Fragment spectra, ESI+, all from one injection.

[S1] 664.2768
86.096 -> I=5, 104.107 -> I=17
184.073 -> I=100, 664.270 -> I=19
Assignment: By mass alone: 104.107 C5H14NO+, 86.096 C5H12N+. Commonly read as 104.107 (choline), though other structures fit. Candidate ion formulas, none certain: C27H47NNaO16+ 0.32. Retention 787 s.

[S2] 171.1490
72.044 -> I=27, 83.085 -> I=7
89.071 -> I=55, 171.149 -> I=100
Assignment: Ion C9H19N2O+, likely [M+H]+ of C9H18N2O; structure open. Retention 787 s.
Peak formulas, by exact mass: 171.149 = C9H19N2O+ (precursor); 89.071 = C3H9N2O+; 83.085 = C6H11+; 72.044 = C3H6NO+
Structure candidates for C9H18N2O [M+H]+, most likely first: 3-Cyclohexyl-1,1-dimethylurea, CN(C)C(=O)NC1CCCCC1 (0.28); something else (0.72)

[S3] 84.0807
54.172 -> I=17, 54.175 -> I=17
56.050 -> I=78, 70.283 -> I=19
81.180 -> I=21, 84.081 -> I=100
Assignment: Ion C5H10N+, likely [M+H]+ of C5H9N; structure open. This scan alone may not settle the call. Retention 791 s.
Peak formulas, by exact mass: 84.081 = C5H10N+ (precursor); 56.050 = C3H6N+
Structure candidates for C5H9N [M+H]+, most likely first: 2-Methylbutyronitrile, CCC(C)C#N (0.16); 1-methyl-1-azaspiro[2.2]pentane, CN1CC12CC2 (0.03); something else (0.81)

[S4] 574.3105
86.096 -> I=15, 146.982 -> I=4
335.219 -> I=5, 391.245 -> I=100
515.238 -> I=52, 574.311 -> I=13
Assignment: A weak lead: LPC 18:2;O2, C26H50NO9P, [M+Na]+. Retention 792 s.
Peak formulas, by exact mass: 574.311 = C26H50NNaO9P+ (precursor); 515.238 = C23H41NaO9P+; 391.245 = C21H36NaO5+; 335.219 = C18H32NaO4+; 146.982 = C2H5NaO4P+; 86.096 = C5H12N+

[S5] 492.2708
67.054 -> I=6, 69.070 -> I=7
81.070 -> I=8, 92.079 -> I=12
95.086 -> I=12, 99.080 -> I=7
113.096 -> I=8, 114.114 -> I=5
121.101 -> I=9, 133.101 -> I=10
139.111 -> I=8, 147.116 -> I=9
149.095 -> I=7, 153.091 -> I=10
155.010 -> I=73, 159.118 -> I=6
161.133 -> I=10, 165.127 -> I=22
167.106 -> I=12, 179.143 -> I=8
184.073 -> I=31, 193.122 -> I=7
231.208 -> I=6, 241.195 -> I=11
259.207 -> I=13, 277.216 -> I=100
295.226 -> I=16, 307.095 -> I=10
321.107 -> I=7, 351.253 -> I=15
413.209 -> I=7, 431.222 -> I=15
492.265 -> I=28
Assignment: Ion formula probably C23H43NO8P+. Retention 793 s.
Peak formulas, by exact mass: 413.209 = C21H34O6P+; 351.253 = C21H35O4+; 307.095 = C12H20O7P+; 295.226 = C18H31O3+; 277.216 = C18H29O2+; 241.195 = C18H25+; 193.122 = C12H17O2+; 184.073 = C5H15NO4P+; 179.143 = C12H19O+; 167.106 = C10H15O2+; 165.127 = C11H17O+; 161.133 = C12H17+; 159.118 = C12H15+; 155.010 = C3H8O5P+; 153.091 = C9H13O2+; 149.095 = C10H13O+; 147.116 = C11H15+; 139.111 = C9H15O+; 133.101 = C10H13+; 121.101 = C9H13+; 113.096 = C7H13O+; 99.080 = C6H11O+; 95.086 = C7H11+; 81.070 = C6H9+; 69.070 = C5H9+; 67.054 = C5H7+

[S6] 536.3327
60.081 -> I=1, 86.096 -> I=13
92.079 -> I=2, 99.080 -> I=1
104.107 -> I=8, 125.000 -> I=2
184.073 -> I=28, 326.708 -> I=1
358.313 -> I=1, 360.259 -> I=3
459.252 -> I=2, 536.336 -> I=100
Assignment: Ion C26H51NO8P+, likely [M+H]+ of C26H50NO8P; structure open. Class: Glycerophospholipids. Retention 793 s.
Peak formulas, by exact mass: 536.336 = C26H51NO8P+ (precursor); 184.073 = C5H15NO4P+; 125.000 = C2H6O4P+; 104.107 = C5H14NO+; 99.080 = C6H11O+; 86.096 = C5H12N+; 60.081 = C3H10N+

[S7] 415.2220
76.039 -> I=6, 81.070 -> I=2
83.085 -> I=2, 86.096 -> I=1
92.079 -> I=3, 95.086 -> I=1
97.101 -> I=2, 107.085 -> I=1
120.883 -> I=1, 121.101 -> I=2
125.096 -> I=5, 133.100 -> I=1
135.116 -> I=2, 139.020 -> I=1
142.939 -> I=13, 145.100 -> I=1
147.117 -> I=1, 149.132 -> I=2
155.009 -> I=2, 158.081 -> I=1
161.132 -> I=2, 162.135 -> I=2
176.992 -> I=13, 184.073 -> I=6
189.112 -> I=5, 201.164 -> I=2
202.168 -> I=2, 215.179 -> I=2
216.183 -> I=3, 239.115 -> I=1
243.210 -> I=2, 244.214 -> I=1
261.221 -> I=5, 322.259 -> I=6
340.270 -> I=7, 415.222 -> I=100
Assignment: By mass alone: 161.132 C12H17+, 158.081 C7H12NO3+, 147.117 C11H15+, 125.096 C8H13O+, 121.101 C9H13+, 107.085 C8H11+, 97.101 C7H13+, 95.086 C7H11+, 86.096 C5H12N+, 83.085 C6H11+, 81.070 C6H9+, 76.039 C2H6NO2+. Retention 795 s.

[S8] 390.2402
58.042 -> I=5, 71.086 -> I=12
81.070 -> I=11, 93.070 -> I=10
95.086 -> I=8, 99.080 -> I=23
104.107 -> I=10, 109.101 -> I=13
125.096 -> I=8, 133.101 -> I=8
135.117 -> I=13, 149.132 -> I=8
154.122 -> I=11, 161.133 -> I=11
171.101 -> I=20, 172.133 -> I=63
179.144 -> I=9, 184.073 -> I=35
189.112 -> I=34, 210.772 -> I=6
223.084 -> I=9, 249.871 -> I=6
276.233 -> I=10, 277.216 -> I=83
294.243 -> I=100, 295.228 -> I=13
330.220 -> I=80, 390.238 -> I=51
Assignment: Mass differences fit C2H4O2 to 330.220. By mass alone: 172.133 C9H18NO2+, 171.101 C9H15O3+, 161.133 C12H17+, 154.122 C9H16NO+, 149.132 C11H17+, 135.117 C10H15+, 133.101 C10H13+, 125.096 C8H13O+, 109.101 C8H13+, 104.107 C5H14NO+, 99.080 C6H11O+, 95.086 C7H11+, 93.070 C7H9+, 81.070 C6H9+, 71.086 C5H11+. Candidate ion formulas, none certain: C19H37NO5P+ 0.39. Retention 795 s.

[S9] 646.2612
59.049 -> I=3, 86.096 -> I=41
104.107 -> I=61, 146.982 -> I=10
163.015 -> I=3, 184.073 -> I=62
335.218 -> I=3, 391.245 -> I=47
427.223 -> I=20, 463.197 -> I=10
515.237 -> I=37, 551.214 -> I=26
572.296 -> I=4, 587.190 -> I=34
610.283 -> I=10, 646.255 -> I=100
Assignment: By mass alone: 104.107 C5H14NO+, 86.096 C5H12N+. Commonly read as 104.107 (choline), though other structures fit. Retention 797 s.

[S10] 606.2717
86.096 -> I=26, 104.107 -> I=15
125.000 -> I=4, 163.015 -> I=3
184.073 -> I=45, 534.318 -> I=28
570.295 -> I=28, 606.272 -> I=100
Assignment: Mass differences fit HCl to 570.295. By mass alone: 104.107 C5H14NO+, 86.096 C5H12N+. Commonly read as 104.107 (choline), though other structures fit. Retention 797 s.

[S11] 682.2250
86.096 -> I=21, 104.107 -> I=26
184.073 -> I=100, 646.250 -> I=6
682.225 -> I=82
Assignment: By mass alone: 104.107 C5H14NO+, 86.096 C5H12N+. Commonly read as 104.107 (choline), though other structures fit. Retention 798 s.

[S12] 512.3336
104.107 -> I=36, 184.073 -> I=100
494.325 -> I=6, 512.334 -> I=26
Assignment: A weak lead: LPC 16:0;O, C24H50NO8P, [M+H]+. Retention 798 s.
Peak formulas, by exact mass: 512.334 = C24H51NO8P+ (precursor); 494.325 = C24H49NO7P+; 184.073 = C5H15NO4P+; 104.107 = C5H14NO+

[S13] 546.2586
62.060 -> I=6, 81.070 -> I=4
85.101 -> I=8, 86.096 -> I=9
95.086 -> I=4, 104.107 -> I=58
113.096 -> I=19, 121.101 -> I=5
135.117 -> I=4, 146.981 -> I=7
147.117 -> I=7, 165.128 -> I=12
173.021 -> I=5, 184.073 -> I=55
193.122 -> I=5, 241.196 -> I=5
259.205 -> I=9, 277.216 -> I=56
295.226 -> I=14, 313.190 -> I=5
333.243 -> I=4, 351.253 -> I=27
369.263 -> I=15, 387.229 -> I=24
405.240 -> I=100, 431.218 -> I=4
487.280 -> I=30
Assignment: Mass differences fit C2H8NO4P to 405.240. By mass alone: 165.128 C11H17O+, 147.117 C11H15+, 113.096 C7H13O+, 104.107 C5H14NO+, 86.096 C5H12N+, 85.101 C6H13+, 62.060 C2H8NO+. Commonly read as 104.107 (choline), though other structures fit. Candidate ion formulas, none certain: C27H42NNaO7P+ 0.13. Retention 798 s.

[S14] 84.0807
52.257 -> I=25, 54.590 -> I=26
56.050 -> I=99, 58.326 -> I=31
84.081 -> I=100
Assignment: Ion C5H10N+, likely [M+H]+ of C5H9N; structure open. This scan alone may not settle the call. Retention 799 s.
Peak formulas, by exact mass: 84.081 = C5H10N+ (precursor); 56.050 = C3H6N+
Structure candidates for C5H9N [M+H]+, most likely first: Pentanenitrile, CCCCC#N (0.31); 2-Methylbutyronitrile, CCC(C)C#N (0.06); 1-methyl-1-azaspiro[2.2]pentane, CN1CC12CC2 (0.04); something else (0.59)

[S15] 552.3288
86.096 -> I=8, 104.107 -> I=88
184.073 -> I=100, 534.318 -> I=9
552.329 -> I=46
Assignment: A weak lead: LPC 18:2;O2, C26H50NO9P, [M+H]+. Retention 799 s.
Peak formulas, by exact mass: 552.329 = C26H51NO9P+ (precursor); 534.318 = C26H49NO8P+; 184.073 = C5H15NO4P+; 104.107 = C5H14NO+; 86.096 = C5H12N+

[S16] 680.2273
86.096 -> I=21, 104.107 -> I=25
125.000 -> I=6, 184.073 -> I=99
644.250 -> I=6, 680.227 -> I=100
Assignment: By mass alone: 104.107 C5H14NO+, 86.096 C5H12N+. Commonly read as 104.107 (choline), though other structures fit. Retention 801 s.

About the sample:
Species: Homo sapiens
Material: serum
Method: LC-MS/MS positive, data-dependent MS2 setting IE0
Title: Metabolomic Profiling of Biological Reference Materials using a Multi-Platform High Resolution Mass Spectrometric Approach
